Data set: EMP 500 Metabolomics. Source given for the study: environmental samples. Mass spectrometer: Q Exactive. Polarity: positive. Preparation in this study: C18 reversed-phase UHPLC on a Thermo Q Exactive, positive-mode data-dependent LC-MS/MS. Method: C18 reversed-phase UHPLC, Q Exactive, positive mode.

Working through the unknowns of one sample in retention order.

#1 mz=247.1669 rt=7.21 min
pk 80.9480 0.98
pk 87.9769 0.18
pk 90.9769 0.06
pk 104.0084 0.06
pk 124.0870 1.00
Tentative composition C12H19N6+. A better scan would help confirm this. Much of the strong signal is not assigned to this ion.

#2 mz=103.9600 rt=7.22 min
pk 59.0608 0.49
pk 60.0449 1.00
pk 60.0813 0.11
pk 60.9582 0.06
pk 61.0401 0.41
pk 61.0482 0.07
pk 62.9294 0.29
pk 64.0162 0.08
Not annotated.

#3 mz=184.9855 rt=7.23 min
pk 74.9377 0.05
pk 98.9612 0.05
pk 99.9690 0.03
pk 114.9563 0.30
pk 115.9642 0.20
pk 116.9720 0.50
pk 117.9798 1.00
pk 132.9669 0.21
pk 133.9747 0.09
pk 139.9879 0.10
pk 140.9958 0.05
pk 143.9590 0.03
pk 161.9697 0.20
Likely inorganic or metal-containing ion. Estimated probability 0.80.

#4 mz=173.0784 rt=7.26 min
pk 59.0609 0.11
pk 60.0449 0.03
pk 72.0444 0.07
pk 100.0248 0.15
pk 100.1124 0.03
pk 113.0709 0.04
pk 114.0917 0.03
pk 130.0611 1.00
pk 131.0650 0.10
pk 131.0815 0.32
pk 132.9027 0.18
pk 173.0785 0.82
By mass alone: 131.0815 C5H11N2O2+.

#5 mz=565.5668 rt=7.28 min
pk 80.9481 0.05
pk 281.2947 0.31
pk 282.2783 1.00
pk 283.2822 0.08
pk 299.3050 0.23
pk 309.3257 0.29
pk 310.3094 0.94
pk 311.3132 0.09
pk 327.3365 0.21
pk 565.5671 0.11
[M+H]+ of C36H72N2O2; probably N-[2-(hexadecanoylamino)ethyl]octadecanamide, CCCCCCCCCCCCCCCCCC(=O)NCCNC(=O)CCCCCCCCCCCCCCC or a near isomer. Likely class: Fatty Acyls. Estimated probability 0.73.
Peaks:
281.2947: C18H37N2+
282.2783: C18H36NO+
299.3050: C18H39N2O+
309.3257: C20H41N2+
310.3094: C20H40NO+
327.3365: C20H43N2O+
565.5671: C36H73N2O2+ precursor
Possible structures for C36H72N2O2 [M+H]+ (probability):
N-[2-(hexadecanoylamino)ethyl]octadecanamide, CCCCCCCCCCCCCCCCCC(=O)NCCNC(=O)CCCCCCCCCCCCCCC (0.73)
not listed (0.27)

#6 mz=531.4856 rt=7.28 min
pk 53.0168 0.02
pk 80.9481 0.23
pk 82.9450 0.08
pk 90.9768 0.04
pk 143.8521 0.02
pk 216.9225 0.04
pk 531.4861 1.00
The ion is C32H64N2NaO2+. Another ion of the same compound would help confirm this.

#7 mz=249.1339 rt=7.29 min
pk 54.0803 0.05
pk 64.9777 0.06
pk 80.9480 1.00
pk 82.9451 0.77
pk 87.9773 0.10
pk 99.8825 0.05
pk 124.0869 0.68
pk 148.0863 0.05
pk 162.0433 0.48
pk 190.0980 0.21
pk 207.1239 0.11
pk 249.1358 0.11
Tentative composition C12H17N4O2+. Another ion of the same compound would help confirm this. Much of the strong signal is not assigned to this ion.

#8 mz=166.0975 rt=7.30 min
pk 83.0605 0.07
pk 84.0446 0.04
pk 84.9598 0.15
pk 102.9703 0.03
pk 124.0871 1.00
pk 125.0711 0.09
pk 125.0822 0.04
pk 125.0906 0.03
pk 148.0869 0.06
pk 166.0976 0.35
Ion C8H12N3O+, likely [M+H]+ of C8H11N3O; structure open. Estimated probability 0.87.
Peaks:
83.0605: C4H7N2+ (loss of C4H5NO)
84.0446: C4H6NO+ (loss of C4H6N2)
124.0871: C6H10N3+ (loss of C2H2O)
125.0711: C6H9N2O+ (loss of C2H3N)
148.0869: C8H10N3+ (loss of H2O)
166.0976: C8H12N3O+ precursor
Possible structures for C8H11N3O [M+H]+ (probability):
N-(2,5-dimethylpyrimidin-4-yl)acetamide, CC(=O)Nc1nc(C)ncc1C (in silico) (0.09)
CC(=O)Nc1cnc(C)nc1C (in silico) (0.04)
CC(=O)Nc1nc(C)cnc1C (in silico) (0.04)
not listed (0.83)
